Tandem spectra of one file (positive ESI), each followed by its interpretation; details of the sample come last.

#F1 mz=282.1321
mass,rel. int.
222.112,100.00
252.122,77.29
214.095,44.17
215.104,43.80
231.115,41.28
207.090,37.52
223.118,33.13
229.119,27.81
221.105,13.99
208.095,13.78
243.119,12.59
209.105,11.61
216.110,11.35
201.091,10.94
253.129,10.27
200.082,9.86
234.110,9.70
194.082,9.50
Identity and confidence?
Mass differences fit CH2O to 252.122, C2H4O2 to 222.112. No confident formula. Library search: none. Eluted at 694 s.

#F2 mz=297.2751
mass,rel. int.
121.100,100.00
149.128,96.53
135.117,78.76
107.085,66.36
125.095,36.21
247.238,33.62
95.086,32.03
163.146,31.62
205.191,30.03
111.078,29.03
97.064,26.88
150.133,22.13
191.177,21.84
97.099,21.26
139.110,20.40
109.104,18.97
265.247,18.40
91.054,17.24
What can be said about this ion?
Mass differences fit CH4O to 265.247. Tentative composition C19H37O2+. This scan alone may not settle the call. Much of the strong signal is not assigned to this ion. Eluted at 719 s.

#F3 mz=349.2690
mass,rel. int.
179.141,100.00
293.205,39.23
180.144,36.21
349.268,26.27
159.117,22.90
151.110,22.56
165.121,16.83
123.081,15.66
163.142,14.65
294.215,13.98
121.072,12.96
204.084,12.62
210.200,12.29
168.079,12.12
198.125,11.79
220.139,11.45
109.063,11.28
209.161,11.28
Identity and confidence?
Mass differences fit C4H8 to 293.205. Ion formula C22H37O3+; adduct and structure open. This scan alone may not settle the call. Much of the strong signal is not assigned to this ion. Eluted at 724 s.

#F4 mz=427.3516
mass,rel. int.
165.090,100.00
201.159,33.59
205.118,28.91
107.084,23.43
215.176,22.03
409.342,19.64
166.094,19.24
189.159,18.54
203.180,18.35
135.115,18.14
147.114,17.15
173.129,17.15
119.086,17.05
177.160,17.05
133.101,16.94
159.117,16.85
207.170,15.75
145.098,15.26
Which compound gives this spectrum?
Mass differences fit H2O to 409.342. Tentative composition C29H47O2+. This scan alone may not settle the call. Much of the strong signal is not assigned to this ion. Eluted at 730 s.

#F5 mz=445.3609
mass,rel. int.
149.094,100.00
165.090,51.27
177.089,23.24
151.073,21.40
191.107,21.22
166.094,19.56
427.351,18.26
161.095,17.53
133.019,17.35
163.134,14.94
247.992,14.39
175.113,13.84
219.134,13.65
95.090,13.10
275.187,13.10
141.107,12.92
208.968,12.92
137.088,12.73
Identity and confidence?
Mass differences fit H2O to 427.351. Tentative composition C29H47O3+. The selected precursor is its M+2 isotope peak. Eluted at 731 s.

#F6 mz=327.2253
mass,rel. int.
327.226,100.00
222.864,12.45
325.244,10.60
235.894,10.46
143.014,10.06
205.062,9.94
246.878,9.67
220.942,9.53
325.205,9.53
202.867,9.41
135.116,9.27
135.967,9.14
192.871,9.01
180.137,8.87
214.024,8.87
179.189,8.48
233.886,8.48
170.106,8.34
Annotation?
Tentative composition C20H32NaO2+. This scan alone may not settle the call. Eluted at 740 s.

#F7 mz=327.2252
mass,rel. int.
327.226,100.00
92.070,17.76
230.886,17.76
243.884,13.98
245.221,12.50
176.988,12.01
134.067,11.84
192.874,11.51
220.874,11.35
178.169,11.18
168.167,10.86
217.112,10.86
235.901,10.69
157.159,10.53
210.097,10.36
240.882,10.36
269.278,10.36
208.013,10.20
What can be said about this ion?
Tentative composition C20H32NaO2+. This scan alone may not settle the call. Much of the strong signal is not assigned to this ion. Eluted at 748 s.

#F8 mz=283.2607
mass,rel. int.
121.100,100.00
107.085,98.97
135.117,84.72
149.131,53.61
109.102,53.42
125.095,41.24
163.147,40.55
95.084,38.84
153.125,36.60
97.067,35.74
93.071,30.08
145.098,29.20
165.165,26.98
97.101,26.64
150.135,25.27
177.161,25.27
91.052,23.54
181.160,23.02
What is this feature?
C18H35O2+; most likely C18H34O2 as [M+H]+. No structure assigned. (p = 0.82). Eluted at 754 s.

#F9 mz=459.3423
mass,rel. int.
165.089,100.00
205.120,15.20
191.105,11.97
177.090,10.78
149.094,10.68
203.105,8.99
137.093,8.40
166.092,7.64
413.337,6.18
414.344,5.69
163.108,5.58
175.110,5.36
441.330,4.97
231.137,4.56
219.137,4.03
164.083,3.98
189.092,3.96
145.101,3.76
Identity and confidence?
C29H47O4+; most likely C29H46O4 as [M+H]+. No structure assigned. Class: Prenol lipids. (p = 0.86). Eluted at 764 s.
Structure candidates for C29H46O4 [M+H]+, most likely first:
- 0.13 CC(=CCCC(C)CCCC(C)CCCC1(C)CCc2c(C)c(O)c(C)c(C)c2O1)C(=O)O (in silico)
- 0.10 Cc1c(C)c2c(c(C=O)c1O)CCC(C)(C(=O)CCC(C)CCCC(C)CCCC(C)C)O2
- 0.77 other

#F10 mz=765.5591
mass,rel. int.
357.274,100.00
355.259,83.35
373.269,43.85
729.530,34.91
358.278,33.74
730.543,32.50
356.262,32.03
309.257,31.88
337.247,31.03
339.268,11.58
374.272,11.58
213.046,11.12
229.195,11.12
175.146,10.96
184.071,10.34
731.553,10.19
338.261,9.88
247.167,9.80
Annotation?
Tentative composition C48H77O7+. This scan alone may not settle the call. Much of the strong signal is not assigned to this ion. Eluted at 768 s.

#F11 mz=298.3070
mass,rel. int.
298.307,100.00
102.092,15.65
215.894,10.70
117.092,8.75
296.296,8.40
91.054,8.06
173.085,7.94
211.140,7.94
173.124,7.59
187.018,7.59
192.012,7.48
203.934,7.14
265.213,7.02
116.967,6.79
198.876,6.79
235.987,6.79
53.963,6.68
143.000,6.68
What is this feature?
Tentative composition C19H40NO+. This scan alone may not settle the call. Eluted at 774 s.

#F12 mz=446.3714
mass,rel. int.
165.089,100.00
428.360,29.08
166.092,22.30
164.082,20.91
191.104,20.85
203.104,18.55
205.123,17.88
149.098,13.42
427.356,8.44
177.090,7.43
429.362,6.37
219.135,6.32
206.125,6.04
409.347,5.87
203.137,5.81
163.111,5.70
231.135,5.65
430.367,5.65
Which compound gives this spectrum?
Mass differences fit H2O to 428.360. Tentative composition C29H49O3+. The selected precursor is its M+1 isotope peak. (p = 0.63). Eluted at 787 s.

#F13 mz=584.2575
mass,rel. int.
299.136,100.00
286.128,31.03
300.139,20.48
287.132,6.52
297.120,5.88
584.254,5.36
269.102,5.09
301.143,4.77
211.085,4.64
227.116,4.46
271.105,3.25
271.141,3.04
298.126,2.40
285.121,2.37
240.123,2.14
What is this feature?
Formula candidates: C24H42NO15+, score 0.15. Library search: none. Eluted at 792 s.

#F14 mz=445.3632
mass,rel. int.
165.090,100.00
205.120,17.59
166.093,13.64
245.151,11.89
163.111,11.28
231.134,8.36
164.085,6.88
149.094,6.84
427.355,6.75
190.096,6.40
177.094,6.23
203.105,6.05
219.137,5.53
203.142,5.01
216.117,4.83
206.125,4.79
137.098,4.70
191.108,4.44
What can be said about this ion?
Tentative composition C29H49O3+. Class: Prenol lipids. (p = 0.58). Eluted at 795 s.

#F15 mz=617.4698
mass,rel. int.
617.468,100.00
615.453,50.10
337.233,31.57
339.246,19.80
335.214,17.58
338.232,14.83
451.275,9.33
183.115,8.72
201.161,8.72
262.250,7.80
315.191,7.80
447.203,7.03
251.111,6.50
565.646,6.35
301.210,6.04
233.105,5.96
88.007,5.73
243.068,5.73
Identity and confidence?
Tentative composition C36H66NaO6+. This scan alone may not settle the call. Eluted at 797 s.

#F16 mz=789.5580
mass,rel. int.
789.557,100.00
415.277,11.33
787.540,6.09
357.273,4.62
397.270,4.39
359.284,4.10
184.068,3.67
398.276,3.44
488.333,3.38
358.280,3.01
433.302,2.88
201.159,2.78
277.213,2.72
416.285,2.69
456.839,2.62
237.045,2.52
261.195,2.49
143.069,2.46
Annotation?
Tentative composition C48H78NaO7+. This scan alone may not settle the call. Eluted at 797 s.

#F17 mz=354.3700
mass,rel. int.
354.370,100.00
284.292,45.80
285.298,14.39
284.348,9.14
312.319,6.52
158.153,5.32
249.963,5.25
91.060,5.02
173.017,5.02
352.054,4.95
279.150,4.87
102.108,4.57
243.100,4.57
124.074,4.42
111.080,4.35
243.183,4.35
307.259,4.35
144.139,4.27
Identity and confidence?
C23H48NO+; most likely C23H47NO as [M+H]+. No structure assigned. Eluted at 831 s.

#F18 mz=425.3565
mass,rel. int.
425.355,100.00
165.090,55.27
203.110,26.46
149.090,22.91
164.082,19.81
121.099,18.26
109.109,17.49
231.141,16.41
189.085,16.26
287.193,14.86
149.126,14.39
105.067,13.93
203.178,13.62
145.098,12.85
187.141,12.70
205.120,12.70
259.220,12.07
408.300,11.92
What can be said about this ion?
Low-mass fragments fit 149.090 C5H13N2O3+. No confident formula. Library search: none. Eluted at 831 s.

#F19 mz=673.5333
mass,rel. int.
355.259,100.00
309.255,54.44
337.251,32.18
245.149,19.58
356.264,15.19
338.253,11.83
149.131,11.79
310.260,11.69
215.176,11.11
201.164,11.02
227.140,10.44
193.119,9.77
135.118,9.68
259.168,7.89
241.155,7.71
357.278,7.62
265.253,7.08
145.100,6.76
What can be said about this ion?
Tentative composition C42H73O6+. This scan alone may not settle the call. Much of the strong signal is not assigned to this ion. Eluted at 834 s.

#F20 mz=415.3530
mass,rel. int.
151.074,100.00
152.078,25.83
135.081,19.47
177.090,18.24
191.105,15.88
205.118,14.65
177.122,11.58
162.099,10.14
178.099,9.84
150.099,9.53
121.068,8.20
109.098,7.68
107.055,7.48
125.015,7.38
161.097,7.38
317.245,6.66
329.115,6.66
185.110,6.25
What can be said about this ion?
Tentative composition C28H47O2+. This scan alone may not settle the call. (p = 0.77). Eluted at 838 s.

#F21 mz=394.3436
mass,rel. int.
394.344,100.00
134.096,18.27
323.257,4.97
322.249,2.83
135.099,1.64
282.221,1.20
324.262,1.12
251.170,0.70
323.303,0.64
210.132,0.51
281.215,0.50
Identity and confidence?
Tentatively DODPA, CC(C)(C)CC(C)(C)c1ccc(Nc2ccc(C(C)(C)CC(C)(C)C)cc2)cc1 or a related isomer (C28H43N, [M+H]+). This scan alone may not settle the call. (p = 0.55). Eluted at 847 s.
Structure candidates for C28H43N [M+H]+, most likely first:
- 0.42 DODPA, CC(C)(C)CC(C)(C)c1ccc(Nc2ccc(C(C)(C)CC(C)(C)C)cc2)cc1
- 0.04 CCC(C)CC(C)(C)c1ccc(Nc2ccc(C(C)(C)CC(C)(C)C)cc2)cc1
- 0.54 other

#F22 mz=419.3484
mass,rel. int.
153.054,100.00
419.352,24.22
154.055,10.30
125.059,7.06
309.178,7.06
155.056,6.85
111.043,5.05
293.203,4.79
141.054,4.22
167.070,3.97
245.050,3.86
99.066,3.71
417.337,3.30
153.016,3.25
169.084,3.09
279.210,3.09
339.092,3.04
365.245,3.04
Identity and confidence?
C27H47O3+; most likely C27H46O3 as [M+H]+. No structure assigned. This scan alone may not settle the call. (p = 0.71). Eluted at 854 s.

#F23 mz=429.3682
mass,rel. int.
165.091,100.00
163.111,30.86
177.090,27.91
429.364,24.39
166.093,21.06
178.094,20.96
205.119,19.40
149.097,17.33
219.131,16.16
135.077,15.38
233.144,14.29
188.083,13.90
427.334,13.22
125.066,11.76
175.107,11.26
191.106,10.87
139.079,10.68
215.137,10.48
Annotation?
Ion formula C29H49O2+; adduct and structure open. This scan alone may not settle the call. Eluted at 855 s.

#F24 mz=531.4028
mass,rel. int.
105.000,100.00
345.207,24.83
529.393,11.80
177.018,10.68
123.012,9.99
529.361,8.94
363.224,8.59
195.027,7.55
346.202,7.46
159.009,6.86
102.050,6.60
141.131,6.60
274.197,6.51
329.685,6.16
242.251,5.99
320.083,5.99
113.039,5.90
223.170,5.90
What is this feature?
Tentative composition C30H59O5S+. (p = 0.56). Eluted at 861 s.
Structure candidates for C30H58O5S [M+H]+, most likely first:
- 0.39 Didodecyl 3,3'-sulphinylbispropionate, CCCCCCCCCCCCOC(=O)CC[S+]([O-])CCC(=O)OCCCCCCCCCCCC
- 0.61 other

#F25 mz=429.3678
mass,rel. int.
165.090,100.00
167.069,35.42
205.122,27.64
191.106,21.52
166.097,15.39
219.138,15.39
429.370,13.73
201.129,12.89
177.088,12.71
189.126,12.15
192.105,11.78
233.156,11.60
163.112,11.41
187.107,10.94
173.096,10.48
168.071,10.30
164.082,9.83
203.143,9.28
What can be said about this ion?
Tentative composition C29H49O2+. This scan alone may not settle the call. (p = 0.89). Eluted at 862 s.

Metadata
Source: Homo sapiens
Acquired on: maXis
Study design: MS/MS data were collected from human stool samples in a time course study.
Sample: material: stool; method: maXis instrument, MS/MS
Title: Human Stool Study from Human Stool
Keywords: Human, Time Course, Stool
